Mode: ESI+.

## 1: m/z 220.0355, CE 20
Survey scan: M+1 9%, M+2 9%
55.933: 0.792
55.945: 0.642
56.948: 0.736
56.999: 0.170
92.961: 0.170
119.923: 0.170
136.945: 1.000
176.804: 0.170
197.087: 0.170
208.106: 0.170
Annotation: Reads as inorganic or metal-containing ion. Estimated probability 0.65. Retention time: 29.7 min.

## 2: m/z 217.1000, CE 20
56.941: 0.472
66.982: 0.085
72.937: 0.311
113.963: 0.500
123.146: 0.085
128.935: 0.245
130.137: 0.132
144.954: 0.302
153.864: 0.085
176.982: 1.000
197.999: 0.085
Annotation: Reads as inorganic or metal-containing ion. This scan alone may not settle the call. Estimated probability 0.76. Retention time: 29.7 min.

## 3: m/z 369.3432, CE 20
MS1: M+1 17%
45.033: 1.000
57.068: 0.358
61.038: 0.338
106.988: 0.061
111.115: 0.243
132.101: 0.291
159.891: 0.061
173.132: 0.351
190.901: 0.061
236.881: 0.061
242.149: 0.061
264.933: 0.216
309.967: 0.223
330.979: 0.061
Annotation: Small ions: 111.115 C8H15+, 45.033 C2H5O+. Retention time: 29.7 min.

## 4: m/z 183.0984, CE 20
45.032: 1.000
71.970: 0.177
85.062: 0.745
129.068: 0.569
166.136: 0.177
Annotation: Mass differences fit 3 H2O to 129.068. Small ions: 45.032 C2H5O+. Retention time: 29.8 min.

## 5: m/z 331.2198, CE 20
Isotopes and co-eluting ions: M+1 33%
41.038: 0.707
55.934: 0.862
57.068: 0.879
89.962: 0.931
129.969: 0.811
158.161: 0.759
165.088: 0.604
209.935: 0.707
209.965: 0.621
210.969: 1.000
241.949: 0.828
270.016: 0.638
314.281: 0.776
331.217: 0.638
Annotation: Small ions: 57.068 C4H9+, 41.038 C3H5+. Retention time: 29.8 min.

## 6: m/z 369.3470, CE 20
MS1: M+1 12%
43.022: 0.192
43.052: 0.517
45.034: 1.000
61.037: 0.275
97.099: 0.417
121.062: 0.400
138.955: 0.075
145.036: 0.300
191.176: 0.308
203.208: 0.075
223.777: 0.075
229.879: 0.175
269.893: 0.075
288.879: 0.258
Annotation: Small ions: 97.099 C7H13+, 45.034 C2H5O+. Retention time: 29.8 min.

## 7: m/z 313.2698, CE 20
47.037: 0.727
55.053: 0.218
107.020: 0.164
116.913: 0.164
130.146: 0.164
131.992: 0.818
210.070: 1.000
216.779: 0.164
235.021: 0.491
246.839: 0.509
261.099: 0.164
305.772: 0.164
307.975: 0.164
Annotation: Best ion formula, uncertain: C19H37O3+. This scan alone may not settle the call. Some main peaks are unassigned, so the spectrum may be mixed. Retention time: 29.8 min.

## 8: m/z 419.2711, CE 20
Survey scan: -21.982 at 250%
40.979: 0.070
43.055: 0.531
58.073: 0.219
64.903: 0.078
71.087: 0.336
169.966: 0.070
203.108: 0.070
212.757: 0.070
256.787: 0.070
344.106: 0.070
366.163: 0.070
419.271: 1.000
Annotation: Small ions: 71.087 C5H11+, 43.055 C3H7+. Retention time: 29.8 min.

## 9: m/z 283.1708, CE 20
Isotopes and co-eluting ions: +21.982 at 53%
41.038: 0.360 [C3H5+]
45.033: 1.000 [C2H5O+]
55.053: 0.202 [C4H7+]
57.069: 0.387 [C4H9+]
81.035: 0.036
89.038: 0.067 [C7H5+]
91.090: 0.036
122.103: 0.040
142.122: 0.198
200.060: 0.142
231.125: 0.036
Annotation: Best ion formula, uncertain: C12H27O7+. This scan alone may not settle the call. Estimated probability 0.70. Retention time: 29.8 min.
Structure candidates for C12H26O7 [M+H]+, most likely first: Hexaethylene glycol, OCCOCCOCCOCCOCCOCCO: 0.28 | none of these: 0.72

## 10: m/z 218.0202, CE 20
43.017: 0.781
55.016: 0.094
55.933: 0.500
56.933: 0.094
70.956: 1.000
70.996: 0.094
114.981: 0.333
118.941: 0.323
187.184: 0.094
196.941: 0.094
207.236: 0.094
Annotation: Reads as inorganic or metal-containing ion. Estimated probability 0.65. Retention time: 29.7 min.

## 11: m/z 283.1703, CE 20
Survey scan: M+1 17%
40.047: 0.068
41.038: 0.315 [C3H5+]
42.931: 0.062
45.033: 1.000 [C2H5O+]
57.069: 0.329 [C4H9+]
59.049: 0.315 [C3H7O+]
69.033: 0.253 [C4H5O+]
81.069: 0.205 [C6H9+]
98.995: 0.062
106.994: 0.062
122.029: 0.062
136.121: 0.329
150.124: 0.062
246.881: 0.103
Annotation: C12H27O7+; most likely C12H26O7 as [M+H]+. No structure assigned. This scan alone may not settle the call. Estimated probability 0.76. Retention time: 29.7 min.
Structure candidates for C12H26O7 [M+H]+, most likely first: Hexaethylene glycol, OCCOCCOCCOCCOCCOCCO: 0.18 | OCCOCC(CCO)(COCCO)COCCO: 0.08 | none of these: 0.74

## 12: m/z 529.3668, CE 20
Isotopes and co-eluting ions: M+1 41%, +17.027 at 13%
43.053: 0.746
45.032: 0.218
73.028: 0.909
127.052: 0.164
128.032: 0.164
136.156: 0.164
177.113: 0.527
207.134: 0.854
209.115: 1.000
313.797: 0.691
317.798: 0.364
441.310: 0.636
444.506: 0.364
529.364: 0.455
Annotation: Small ions: 73.028 C3H5O2+, 45.032 C2H5O+, 43.053 C3H7+. Retention time: 29.8 min.

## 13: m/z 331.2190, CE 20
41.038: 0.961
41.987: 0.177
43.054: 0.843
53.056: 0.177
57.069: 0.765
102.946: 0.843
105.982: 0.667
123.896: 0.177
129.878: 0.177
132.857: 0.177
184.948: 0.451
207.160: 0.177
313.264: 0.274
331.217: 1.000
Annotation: Small ions: 57.069 C4H9+, 43.054 C3H7+, 41.038 C3H5+. Retention time: 29.7 min.

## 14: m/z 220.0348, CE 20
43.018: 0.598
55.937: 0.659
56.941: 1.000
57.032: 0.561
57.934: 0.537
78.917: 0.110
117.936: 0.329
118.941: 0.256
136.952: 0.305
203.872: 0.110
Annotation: Reads as inorganic or metal-containing ion. Estimated probability 0.65. Retention time: 29.7 min.

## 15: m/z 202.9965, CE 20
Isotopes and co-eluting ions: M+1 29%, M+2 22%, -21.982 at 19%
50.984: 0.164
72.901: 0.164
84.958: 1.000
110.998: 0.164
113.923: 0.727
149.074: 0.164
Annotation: Reads as inorganic or metal-containing ion. Estimated probability 0.65. Retention time: 29.7 min.

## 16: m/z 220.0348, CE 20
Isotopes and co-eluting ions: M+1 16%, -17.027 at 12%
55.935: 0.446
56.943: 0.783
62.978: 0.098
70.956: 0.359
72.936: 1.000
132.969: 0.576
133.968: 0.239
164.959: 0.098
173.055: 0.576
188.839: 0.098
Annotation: Reads as inorganic or metal-containing ion. Estimated probability 0.65. Retention time: 29.7 min.

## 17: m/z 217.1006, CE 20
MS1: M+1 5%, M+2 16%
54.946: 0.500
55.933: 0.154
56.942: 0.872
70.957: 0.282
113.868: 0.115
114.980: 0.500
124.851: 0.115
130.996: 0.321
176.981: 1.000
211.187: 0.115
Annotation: Reads as inorganic or metal-containing ion. This scan alone may not settle the call. Estimated probability 0.78. Retention time: 29.7 min.

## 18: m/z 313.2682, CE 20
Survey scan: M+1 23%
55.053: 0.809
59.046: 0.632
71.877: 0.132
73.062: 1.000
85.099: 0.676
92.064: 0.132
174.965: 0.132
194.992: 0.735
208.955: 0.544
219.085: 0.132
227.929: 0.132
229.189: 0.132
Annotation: Best ion formula, uncertain: C19H37O3+. This scan alone may not settle the call. Some main peaks are unassigned, so the spectrum may be mixed. Retention time: 29.8 min.

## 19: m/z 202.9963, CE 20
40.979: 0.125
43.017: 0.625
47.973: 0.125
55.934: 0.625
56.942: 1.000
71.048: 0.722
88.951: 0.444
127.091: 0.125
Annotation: Reads as inorganic or metal-containing ion. Estimated probability 0.65. Retention time: 29.8 min.

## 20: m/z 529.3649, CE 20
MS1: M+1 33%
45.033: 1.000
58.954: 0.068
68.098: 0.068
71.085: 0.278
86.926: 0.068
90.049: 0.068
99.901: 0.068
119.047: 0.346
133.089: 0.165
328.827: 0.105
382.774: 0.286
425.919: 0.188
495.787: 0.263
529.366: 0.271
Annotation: Small ions: 71.085 C5H11+, 45.033 C2H5O+. Retention time: 29.8 min.

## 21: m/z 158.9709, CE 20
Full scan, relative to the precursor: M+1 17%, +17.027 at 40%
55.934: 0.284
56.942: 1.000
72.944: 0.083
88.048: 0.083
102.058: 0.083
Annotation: Reads as inorganic or metal-containing ion. Estimated probability 0.65. Retention time: 29.8 min.

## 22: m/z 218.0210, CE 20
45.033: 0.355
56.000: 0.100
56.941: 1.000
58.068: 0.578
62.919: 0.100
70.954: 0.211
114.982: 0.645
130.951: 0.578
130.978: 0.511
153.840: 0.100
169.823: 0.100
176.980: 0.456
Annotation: Reads as inorganic or metal-containing ion. Estimated probability 0.65. Retention time: 29.8 min.

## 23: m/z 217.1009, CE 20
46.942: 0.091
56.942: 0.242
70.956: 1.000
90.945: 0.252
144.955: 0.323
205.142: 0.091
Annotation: Reads as inorganic or metal-containing ion. This scan alone may not settle the call. Estimated probability 0.78. The spectrum may be mixed. Retention time: 29.8 min.

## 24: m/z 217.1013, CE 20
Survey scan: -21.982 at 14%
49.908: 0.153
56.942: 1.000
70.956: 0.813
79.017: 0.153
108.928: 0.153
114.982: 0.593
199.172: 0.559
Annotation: Reads as inorganic or metal-containing ion. Estimated probability 0.80. Retention time: 29.7 min.

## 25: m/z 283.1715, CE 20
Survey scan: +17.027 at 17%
41.039: 0.297 [C3H5+]
45.010: 0.407
45.033: 1.000 [C2H5O+]
57.070: 0.360 [C4H9+]
59.923: 0.052
89.085: 0.052
92.988: 0.052
103.074: 0.320 [C5H11O2+]
133.083: 0.331 [C6H13O3+]
140.966: 0.134
161.979: 0.227
207.938: 0.279
213.763: 0.052
240.162: 0.052
Annotation: C12H27O7+; most likely C12H26O7 as [M+H]+. No structure assigned. This scan alone may not settle the call. Estimated probability 0.79. Retention time: 29.8 min.
Structure candidates for C12H26O7 [M+H]+, most likely first: Hexaethylene glycol, OCCOCCOCCOCCOCCOCCO: 0.18 | OCCOCC(CCO)(COCCO)COCCO: 0.08 | none of these: 0.74

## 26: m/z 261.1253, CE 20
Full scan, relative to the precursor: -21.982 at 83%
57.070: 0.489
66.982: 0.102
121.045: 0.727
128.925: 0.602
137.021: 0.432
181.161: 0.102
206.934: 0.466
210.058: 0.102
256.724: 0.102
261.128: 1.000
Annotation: Mass differences fit HPO3 to 181.161. Small ions: 57.070 C4H9+. Retention time: 29.7 min.

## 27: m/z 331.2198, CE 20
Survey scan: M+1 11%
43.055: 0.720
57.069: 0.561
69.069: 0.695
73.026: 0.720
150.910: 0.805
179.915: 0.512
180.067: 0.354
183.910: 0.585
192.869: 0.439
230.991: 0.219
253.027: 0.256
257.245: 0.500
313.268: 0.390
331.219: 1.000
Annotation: Small ions: 69.069 C5H9+, 57.069 C4H9+, 43.055 C3H7+. Retention time: 29.8 min.

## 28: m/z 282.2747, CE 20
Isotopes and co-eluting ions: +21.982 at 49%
43.017: 0.258 [C2H3O+]
45.033: 1.000 [C2H5O+]
53.020: 0.048
117.870: 0.048
125.903: 0.048
143.076: 0.048
149.945: 0.048
150.180: 0.070
171.834: 0.054
203.130: 0.048
204.926: 0.317
264.268: 0.097 [C18H34N+]
Annotation: Composition C18H36NO+; not identified further. This scan alone may not settle the call. Estimated probability 0.94. Retention time: 29.8 min.

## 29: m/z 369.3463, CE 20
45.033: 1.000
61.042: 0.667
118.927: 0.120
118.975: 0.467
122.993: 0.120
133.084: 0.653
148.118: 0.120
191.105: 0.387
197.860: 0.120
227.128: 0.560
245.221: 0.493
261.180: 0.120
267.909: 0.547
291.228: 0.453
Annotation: Small ions: 45.033 C2H5O+. Retention time: 29.8 min.

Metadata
Species: Homo sapiens
MS platform: Bruker TIMS tof MS
Study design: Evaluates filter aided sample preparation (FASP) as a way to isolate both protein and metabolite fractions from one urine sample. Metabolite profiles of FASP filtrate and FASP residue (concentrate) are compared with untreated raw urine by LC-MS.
Material: urine
Extract: untreated raw urine
This injection: sample source: Urine; factor: Metabolite peak Area; chromatography: Reversed phase; Bruker Intensity Solo 1.8 C18-2 (2.1 × 100 mm 1.8 μm 90 Å)
Study: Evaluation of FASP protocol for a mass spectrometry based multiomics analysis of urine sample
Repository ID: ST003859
